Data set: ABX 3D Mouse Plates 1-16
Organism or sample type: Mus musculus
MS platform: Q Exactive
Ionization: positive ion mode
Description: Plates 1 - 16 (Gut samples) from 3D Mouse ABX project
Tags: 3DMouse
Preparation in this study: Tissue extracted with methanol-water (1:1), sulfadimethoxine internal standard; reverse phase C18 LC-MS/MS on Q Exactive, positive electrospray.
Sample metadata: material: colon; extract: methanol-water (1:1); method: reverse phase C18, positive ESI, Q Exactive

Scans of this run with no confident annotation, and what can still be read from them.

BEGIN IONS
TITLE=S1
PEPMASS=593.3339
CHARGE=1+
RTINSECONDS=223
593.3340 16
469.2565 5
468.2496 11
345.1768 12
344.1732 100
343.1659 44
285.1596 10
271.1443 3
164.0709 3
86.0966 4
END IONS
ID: C33H45N4O6+; most likely C33H44N4O6 as [M+H]+. No structure assigned. Class: Tetrapyrroles and derivatives.
Peak assignments: 285.1596 C17H21N2O2+ | 343.1659 C19H23N2O4+ | 344.1732 C19H24N2O4+• | 468.2496 C26H34N3O5+ | 593.3340 C33H45N4O6+ (precursor)
Candidates for C33H44N4O6 [M+H]+, with the chance of each: CCC1=C(C)C(Cc2[nH]c(C=C3N=C(CC4NC(=O)C(C)C4CC)C(C)=C3CCC(=O)O)c(CCC(=O)O)c2C)NC1=O (in silico) (0.16) | other (0.84)

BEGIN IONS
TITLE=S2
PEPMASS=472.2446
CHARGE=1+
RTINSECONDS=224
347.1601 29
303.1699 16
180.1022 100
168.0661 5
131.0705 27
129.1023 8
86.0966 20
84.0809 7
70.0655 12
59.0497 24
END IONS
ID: Best ion formula, uncertain: C25H34N3O6+. This ion alone may not settle the call.
Peak assignments: 59.0497 C3H7O+ | 70.0655 C4H8N+ | 84.0809 C5H10N+ | 86.0966 C5H12N+ | 129.1023 C6H13N2O+ | 131.0705 C6H11O3+ | 168.0661 C8H10NO3+ | 180.1022 C10H14NO2+ | 303.1699 C17H23N2O3+ | 347.1601 C18H23N2O5+

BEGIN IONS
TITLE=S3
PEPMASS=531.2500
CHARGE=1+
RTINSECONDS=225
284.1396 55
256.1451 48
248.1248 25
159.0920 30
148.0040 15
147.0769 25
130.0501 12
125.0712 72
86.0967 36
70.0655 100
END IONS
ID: Fragments with one fitting formula: 159.0920 C10H11N2+, 147.0769 C5H11N2O3+, 130.0501 C5H8NO3+, 125.0712 C6H9N2O+, 86.0967 C5H12N+, 70.0655 C4H8N+. Often a marker: 159.0920 (tryptophan immonium), 86.0967 (leucine or isoleucine immonium), 70.0655 (proline immonium); isomers are possible. Candidate ion formulas, none certain: C19H39N4O13+ (92% of fragment height).

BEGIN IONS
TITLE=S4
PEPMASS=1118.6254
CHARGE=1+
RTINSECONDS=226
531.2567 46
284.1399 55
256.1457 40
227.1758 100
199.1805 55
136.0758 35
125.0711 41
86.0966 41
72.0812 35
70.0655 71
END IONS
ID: Best ion formula, uncertain: C56H84N11O13+. Class: Polypeptides.
Peak assignments: 70.0655 C4H8N+ | 72.0812 C4H10N+ | 86.0966 C5H12N+ | 125.0711 C6H9N2O+ | 136.0758 C8H10NO+ | 199.1805 C11H23N2O+ | 227.1758 C12H23N2O2+ | 256.1457 C15H18N3O+ | 284.1399 C16H18N3O2+

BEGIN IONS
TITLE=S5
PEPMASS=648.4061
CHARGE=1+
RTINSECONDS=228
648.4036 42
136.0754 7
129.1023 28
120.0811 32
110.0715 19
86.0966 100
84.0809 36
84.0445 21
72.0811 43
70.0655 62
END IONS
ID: C30H55N7NaO7+; most likely C30H55N7O7 as [M+Na]+. No structure assigned. This ion alone may not settle the call.
Peak assignments: 70.0655 C4H8N+ | 72.0811 C4H10N+ | 84.0445 C4H6NO+ | 84.0809 C5H10N+ | 86.0966 C5H12N+ | 110.0715 C5H8N3+ | 120.0811 C8H10N+ | 129.1023 C6H13N2O+ | 136.0754 C8H10NO+ | 648.4036 C30H55N7NaO7+ (precursor)

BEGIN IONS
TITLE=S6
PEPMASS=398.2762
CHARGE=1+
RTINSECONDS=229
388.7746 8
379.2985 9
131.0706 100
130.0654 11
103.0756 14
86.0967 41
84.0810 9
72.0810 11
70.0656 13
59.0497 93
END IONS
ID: Best ion formula, uncertain: C18H40NO8+. A better scan would help confirm this.
Peak assignments: 59.0497 C3H7O+ | 103.0756 C5H11O2+ | 131.0706 C6H11O3+

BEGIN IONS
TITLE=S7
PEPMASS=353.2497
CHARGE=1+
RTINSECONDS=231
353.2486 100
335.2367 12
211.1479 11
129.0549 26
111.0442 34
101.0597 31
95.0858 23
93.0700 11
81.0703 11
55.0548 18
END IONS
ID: Best ion formula, uncertain: C24H33O2+.
Peak assignments: 55.0548 C4H7+ | 81.0703 C6H9+ | 93.0700 C7H9+ | 95.0858 C7H11+ | 101.0597 C5H9O2+ | 111.0442 C6H7O2+ | 211.1479 C16H19+ | 335.2367 C24H31O+ | 353.2486 C24H33O2+ (precursor)

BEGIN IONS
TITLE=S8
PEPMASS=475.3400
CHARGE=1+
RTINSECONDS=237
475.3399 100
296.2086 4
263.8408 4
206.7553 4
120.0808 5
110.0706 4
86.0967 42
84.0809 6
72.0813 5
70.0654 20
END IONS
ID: Fragments with one fitting formula: 120.0808 C8H10N+, 86.0967 C5H12N+, 84.0809 C5H10N+, 72.0813 C4H10N+, 70.0654 C4H8N+. Often a marker: 86.0967 (leucine or isoleucine immonium), 70.0654 (proline immonium); isomers are possible.

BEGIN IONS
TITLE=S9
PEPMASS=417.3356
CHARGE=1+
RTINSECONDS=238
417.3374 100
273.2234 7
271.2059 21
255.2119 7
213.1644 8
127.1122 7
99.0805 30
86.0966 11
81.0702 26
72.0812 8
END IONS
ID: Fragments with one fitting formula: 127.1122 C8H15O+, 99.0805 C6H11O+, 86.0966 C5H12N+, 81.0702 C6H9+, 72.0812 C4H10N+. Often a marker: 86.0966 (leucine or isoleucine immonium); isomers are possible.

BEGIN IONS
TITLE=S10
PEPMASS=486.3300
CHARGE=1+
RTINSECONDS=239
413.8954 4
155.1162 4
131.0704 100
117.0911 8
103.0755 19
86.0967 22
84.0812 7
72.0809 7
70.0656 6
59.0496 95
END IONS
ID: Fragments with one fitting formula: 131.0704 C6H11O3+, 117.0911 C6H13O2+, 103.0755 C5H11O2+, 86.0967 C5H12N+, 84.0812 C5H10N+, 72.0809 C4H10N+, 70.0656 C4H8N+, 59.0496 C3H7O+. Often a marker: 86.0967 (leucine or isoleucine immonium); isomers are possible. Candidate ion formulas, none certain: C26H45N3NaO4+ (85% of fragment height).

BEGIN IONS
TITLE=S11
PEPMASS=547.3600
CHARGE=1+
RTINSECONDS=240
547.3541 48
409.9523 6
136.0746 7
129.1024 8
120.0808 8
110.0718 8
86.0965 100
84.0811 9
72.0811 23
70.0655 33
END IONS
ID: Best ion formula, uncertain: C30H48N3O6+. The selected precursor is its M+1 isotope peak.

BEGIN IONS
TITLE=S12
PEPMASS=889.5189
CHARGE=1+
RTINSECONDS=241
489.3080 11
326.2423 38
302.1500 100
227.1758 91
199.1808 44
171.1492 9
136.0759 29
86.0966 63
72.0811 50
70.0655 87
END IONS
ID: [M+H]+ of C47H68N8O9; a weak lead is CC(C)CC(N)C(=O)NC(CC(C)C)C(=O)NC(C(=O)NC(C(=O)NC(Cc1ccc(O)cc1)C(=O)N1CCCC1C(=O)NC(Cc1c[nH]c2ccccc12)C(=O)O)C(C)C)C(C)C or something close to it.
Peak assignments: 70.0655 C4H8N+ | 72.0811 C4H10N+ | 86.0966 C5H12N+ | 136.0759 C8H10NO+ | 171.1492 C9H19N2O+ | 199.1808 C11H23N2O+ | 227.1758 C12H23N2O2+ | 302.1500 C16H20N3O3+ | 326.2423 C15H30N6O2+•
Candidates for C47H68N8O9 [M+H]+, with the chance of each: CC(C)CC(N)C(=O)NC(CC(C)C)C(=O)NC(C(=O)NC(C(=O)NC(Cc1ccc(O)cc1)C(=O)N1CCCC1C(=O)NC(Cc1c[nH]c2ccccc12)C(=O)O)C(C)C)C(C)C (0.63) | other (0.37)

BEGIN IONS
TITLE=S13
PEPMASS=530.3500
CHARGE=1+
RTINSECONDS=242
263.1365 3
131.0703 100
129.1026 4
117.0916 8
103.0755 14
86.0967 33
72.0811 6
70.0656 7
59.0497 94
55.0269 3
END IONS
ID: Fragments with one fitting formula: 131.0703 C6H11O3+, 117.0916 C6H13O2+, 103.0755 C5H11O2+, 86.0967 C5H12N+, 72.0811 C4H10N+, 70.0656 C4H8N+, 59.0497 C3H7O+. Often a marker: 86.0967 (leucine or isoleucine immonium); isomers are possible. Candidate ion formulas, none certain: C28H52NO6S+ (92% of fragment height).

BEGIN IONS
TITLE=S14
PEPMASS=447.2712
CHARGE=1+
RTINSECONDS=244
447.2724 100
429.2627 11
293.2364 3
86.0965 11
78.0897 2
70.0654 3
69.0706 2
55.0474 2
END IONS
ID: Fragments with one fitting formula: 86.0965 C5H12N+, 70.0654 C4H8N+, 69.0706 C5H9+. Often a marker: 86.0965 (leucine or isoleucine immonium), 70.0654 (proline immonium); isomers are possible.

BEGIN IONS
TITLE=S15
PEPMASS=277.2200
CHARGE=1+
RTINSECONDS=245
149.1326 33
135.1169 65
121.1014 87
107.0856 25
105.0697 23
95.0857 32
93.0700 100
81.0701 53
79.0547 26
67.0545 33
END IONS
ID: Fragments with one fitting formula: 67.0545 C5H7+. Candidate ion formulas, none certain: C15H33O2S+ (92% of fragment height).

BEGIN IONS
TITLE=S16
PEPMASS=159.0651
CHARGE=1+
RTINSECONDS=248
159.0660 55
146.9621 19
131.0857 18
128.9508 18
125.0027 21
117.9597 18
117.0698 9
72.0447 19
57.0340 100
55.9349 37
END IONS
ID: C7H11O4+; most likely C7H10O4 as [M+H]+. No structure assigned.

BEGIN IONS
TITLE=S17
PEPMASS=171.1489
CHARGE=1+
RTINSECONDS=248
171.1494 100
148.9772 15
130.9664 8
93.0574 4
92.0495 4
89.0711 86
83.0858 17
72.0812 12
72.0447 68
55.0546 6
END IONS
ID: [M+H]+ of C9H18N2O; a weak lead is 3-Cyclohexyl-1,1-dimethylurea, CN(C)C(=O)NC1CCCCC1 or something close to it.
Peak assignments: 55.0546 C4H7+ | 72.0447 C3H6NO+ | 72.0812 C4H10N+ | 83.0858 C6H11+ | 89.0711 C3H9N2O+ | 92.0495 C6H6N+ | 171.1494 C9H19N2O+ (precursor)
Candidates for C9H18N2O [M+H]+, with the chance of each: 3-Cyclohexyl-1,1-dimethylurea, CN(C)C(=O)NC1CCCCC1 (0.33) | other (0.67)

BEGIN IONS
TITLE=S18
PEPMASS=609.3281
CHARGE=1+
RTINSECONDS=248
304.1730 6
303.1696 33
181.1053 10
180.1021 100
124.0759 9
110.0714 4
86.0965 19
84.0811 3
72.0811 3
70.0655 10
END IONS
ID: Best ion formula, uncertain: C33H45N4O7+.
Peak assignments: 70.0655 C4H8N+ | 86.0965 C5H12N+ | 124.0759 C7H10NO+ | 180.1021 C10H14NO2+ | 303.1696 C17H23N2O3+

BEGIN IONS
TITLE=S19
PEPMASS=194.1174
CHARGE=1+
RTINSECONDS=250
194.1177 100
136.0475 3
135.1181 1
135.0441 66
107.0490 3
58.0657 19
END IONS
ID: Tentatively (4-carboxyphenyl)methyl-trimethylazanium, C[N+](C)(C)Cc1ccc(C(=O)O)cc1 (C11H16NO2, [M]+).
Peak assignments: 58.0657 C3H8N+ | 107.0490 C7H7O+ | 135.0441 C8H7O2+ | 194.1177 C11H16NO2+ (precursor)
Candidates for C11H16NO2 [M]+, with the chance of each: (4-carboxyphenyl)methyl-trimethylazanium, C[N+](C)(C)Cc1ccc(C(=O)O)cc1 (0.58) | (3-carboxyphenyl)methyl-trimethylazanium, C[N+](C)(C)Cc1cccc(C(=O)O)c1 (0.06) | other (0.36)

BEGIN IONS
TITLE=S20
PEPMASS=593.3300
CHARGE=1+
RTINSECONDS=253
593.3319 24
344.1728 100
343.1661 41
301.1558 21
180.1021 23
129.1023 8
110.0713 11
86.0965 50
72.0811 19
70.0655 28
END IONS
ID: Best ion formula, uncertain: C33H45N4O6+. Class: Tetrapyrroles and derivatives.
Peak assignments: 70.0655 C4H8N+ | 72.0811 C4H10N+ | 86.0965 C5H12N+ | 110.0713 C5H8N3+ | 129.1023 C6H13N2O+ | 180.1021 C10H14NO2+ | 301.1558 C17H21N2O3+ | 343.1661 C19H23N2O4+ | 344.1728 C19H24N2O4+• | 593.3319 C33H45N4O6+ (precursor)
Candidates for C33H44N4O6 [M+H]+, with the chance of each: CCC1=C(C)C(Cc2[nH]c(C=C3N=C(CC4NC(=O)C(C)C4CC)C(C)=C3CCC(=O)O)c(CCC(=O)O)c2C)NC1=O (in silico) (0.16) | other (0.84)

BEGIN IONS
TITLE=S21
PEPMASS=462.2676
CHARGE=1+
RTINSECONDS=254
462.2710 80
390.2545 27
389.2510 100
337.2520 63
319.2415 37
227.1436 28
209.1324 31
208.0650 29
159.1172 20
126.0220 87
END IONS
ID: Candidate ion formulas, none certain: C26H40NO4S+ (89% of fragment height). Assuming C26H40NO4S+: peaks explained: 389.2510 C24H37O2S+, 337.2520 C24H33O+, 319.2415 C24H31+, 227.1436 C16H19O+, 209.1324 C16H17+, 208.0650 C7H14NO4S+, 159.1172 C12H15+, 126.0220 C2H8NO3S+.

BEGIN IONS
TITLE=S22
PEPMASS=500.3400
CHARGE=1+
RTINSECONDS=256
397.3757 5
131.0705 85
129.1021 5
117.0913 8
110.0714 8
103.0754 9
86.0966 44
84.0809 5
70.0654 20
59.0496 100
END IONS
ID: Fragments with one fitting formula: 131.0705 C6H11O3+, 117.0913 C6H13O2+, 110.0714 C5H8N3+, 103.0754 C5H11O2+, 86.0966 C5H12N+, 70.0654 C4H8N+, 59.0496 C3H7O+. Often a marker: 86.0966 (leucine or isoleucine immonium), 70.0654 (proline immonium); isomers are possible.

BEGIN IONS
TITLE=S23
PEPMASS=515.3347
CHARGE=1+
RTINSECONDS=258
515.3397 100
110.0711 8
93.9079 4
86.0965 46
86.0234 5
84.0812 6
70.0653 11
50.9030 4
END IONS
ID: Fragments with one fitting formula: 110.0711 C5H8N3+, 86.0965 C5H12N+, 86.0234 C3H4NO2+, 84.0812 C5H10N+, 70.0653 C4H8N+. Often a marker: 110.0711 (histidine immonium), 86.0965 (leucine or isoleucine immonium), 70.0653 (proline immonium); isomers are possible.

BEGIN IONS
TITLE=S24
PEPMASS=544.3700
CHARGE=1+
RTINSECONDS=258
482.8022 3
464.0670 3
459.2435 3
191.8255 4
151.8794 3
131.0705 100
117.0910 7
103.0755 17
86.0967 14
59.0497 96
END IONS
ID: Fragments with one fitting formula: 131.0705 C6H11O3+, 117.0910 C6H13O2+, 103.0755 C5H11O2+, 86.0967 C5H12N+, 59.0497 C3H7O+. Candidate ion formulas, none certain: C25H54NO11+ (74% of fragment height).

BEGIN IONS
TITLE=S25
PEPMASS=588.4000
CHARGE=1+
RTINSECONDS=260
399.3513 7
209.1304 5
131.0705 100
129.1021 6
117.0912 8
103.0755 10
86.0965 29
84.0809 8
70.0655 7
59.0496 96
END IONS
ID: Fragments with one fitting formula: 131.0705 C6H11O3+, 117.0912 C6H13O2+, 103.0755 C5H11O2+, 86.0965 C5H12N+, 84.0809 C5H10N+, 70.0655 C4H8N+, 59.0496 C3H7O+. Often a marker: 86.0965 (leucine or isoleucine immonium); isomers are possible. Candidate ion formulas, none certain: C33H54N3O6+ (86% of fragment height).

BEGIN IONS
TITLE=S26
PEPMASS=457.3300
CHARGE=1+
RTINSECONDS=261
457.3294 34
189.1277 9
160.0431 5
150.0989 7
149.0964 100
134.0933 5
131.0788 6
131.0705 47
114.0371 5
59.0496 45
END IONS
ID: Fragments with one fitting formula: 149.0964 C10H13O+, 131.0705 C6H11O3+, 59.0496 C3H7O+. Candidate ion formulas, none certain: C29H45O4+ (76% of fragment height).

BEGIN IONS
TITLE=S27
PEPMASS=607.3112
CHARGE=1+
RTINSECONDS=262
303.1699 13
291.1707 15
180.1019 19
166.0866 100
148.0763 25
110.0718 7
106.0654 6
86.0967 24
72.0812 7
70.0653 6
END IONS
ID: Best ion formula, uncertain: C33H43N4O7+. A better scan would help confirm this.
Peak assignments: 70.0653 C4H8N+ | 72.0812 C4H10N+ | 86.0967 C5H12N+ | 106.0654 C7H8N+ | 110.0718 C5H8N3+ | 148.0763 C9H10NO+ | 166.0866 C9H12NO2+ | 180.1019 C10H14NO2+ | 291.1707 C16H23N2O3+ | 303.1699 C17H23N2O3+

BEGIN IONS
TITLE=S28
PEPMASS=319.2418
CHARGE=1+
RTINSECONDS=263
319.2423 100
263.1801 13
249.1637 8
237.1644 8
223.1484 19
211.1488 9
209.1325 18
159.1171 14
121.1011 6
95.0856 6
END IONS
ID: Best ion formula, uncertain: C24H31+. A better scan would help confirm this.
Peak assignments: 95.0856 C7H11+ | 121.1011 C9H13+ | 159.1171 C12H15+ | 209.1325 C16H17+ | 211.1488 C16H19+ | 223.1484 C17H19+ | 237.1644 C18H21+ | 249.1637 C19H21+ | 263.1801 C20H23+ | 319.2423 C24H31+ (precursor)

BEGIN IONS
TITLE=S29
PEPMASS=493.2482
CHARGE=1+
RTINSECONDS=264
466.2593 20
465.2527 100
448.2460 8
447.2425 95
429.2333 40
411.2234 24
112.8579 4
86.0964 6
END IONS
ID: Mass differences fit CO to 465.2527, CH2O2 to 447.2425, CH2O2 + H2O to 429.2333. Fragments with one fitting formula: 86.0964 C5H12N+. Candidate ion formulas, none certain: C24H37N4O5S+ (78% of fragment height).

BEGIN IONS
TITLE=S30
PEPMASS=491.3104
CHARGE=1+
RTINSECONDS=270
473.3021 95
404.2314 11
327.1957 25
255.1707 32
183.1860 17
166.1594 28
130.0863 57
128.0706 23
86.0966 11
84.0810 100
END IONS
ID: Best ion formula, uncertain: C27H43N2O6+.
Peak assignments: 84.0810 C5H10N+ | 86.0966 C5H12N+ | 128.0706 C6H10NO2+ | 130.0863 C6H12NO2+ | 166.1594 C11H20N+ | 183.1860 C11H23N2+ | 255.1707 C13H23N2O3+ | 327.1957 C21H27O3+ | 404.2314 C22H32N2O5+• | 473.3021 C27H41N2O5+

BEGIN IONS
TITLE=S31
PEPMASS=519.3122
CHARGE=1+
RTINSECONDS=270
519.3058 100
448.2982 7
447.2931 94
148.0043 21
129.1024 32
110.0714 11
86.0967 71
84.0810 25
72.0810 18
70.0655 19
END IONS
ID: Fragments with one fitting formula: 129.1024 C6H13N2O+, 110.0714 C5H8N3+, 86.0967 C5H12N+, 84.0810 C5H10N+, 72.0810 C4H10N+, 70.0655 C4H8N+. Often a marker: 86.0967 (leucine or isoleucine immonium), 84.0810 (lysine or pipecolate immonium), 70.0655 (proline immonium); isomers are possible.

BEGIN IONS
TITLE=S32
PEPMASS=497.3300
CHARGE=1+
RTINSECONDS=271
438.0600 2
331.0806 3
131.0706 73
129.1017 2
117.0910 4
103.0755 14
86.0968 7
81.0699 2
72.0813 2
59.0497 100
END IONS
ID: C24H49O10+; most likely C24H48O10 as [M+H]+. No structure assigned.
Peak assignments: 59.0497 C3H7O+ | 103.0755 C5H11O2+ | 131.0706 C6H11O3+
Candidates for C24H48O10 [M+H]+, with the chance of each: CC(O)COC(C)COC(C)COC(C)COC(C)COC(C)COC(C)COC(C)C(=O)O (in silico) (0.18) | CC(O)COC(C)COC(C)COC(C)C(=O)OC(C)COC(C)COC(C)COC(C)CO (0.05) | CC(O)COC(C)COC(C)COC(C)COC(C)COC(C)COC(C)COCCC(=O)O (0.04) | other (0.73)

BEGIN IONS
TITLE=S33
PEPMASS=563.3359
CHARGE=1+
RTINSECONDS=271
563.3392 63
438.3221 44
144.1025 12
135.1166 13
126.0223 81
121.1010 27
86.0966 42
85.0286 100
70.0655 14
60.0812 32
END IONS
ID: C27H51N2O8S+; most likely C27H50N2O8S as [M+H]+. No structure assigned.
Peak assignments: 60.0812 C3H10N+ | 70.0655 C4H8N+ | 85.0286 C4H5O2+ | 86.0966 C5H12N+ | 121.1010 C9H13+ | 126.0223 C2H8NO3S+ | 135.1166 C10H15+ | 144.1025 C7H14NO2+ | 438.3221 C25H44NO5+ | 563.3392 C27H51N2O8S+ (precursor)
Candidates for C27H50N2O8S [M+H]+, with the chance of each: C[N+](C)(C)CC(CC(=O)[O-])OC(=O)CCCCCCCC=CCCCCCCCC(=O)NCCS(=O)(=O)O (in silico) (0.19) | other (0.81)

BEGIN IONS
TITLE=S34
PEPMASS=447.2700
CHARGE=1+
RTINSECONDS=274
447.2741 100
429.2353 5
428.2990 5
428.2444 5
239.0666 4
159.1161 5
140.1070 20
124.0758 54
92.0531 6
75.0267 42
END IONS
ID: Fragments with one fitting formula: 140.1070 C8H14NO+, 124.0758 C7H10NO+.
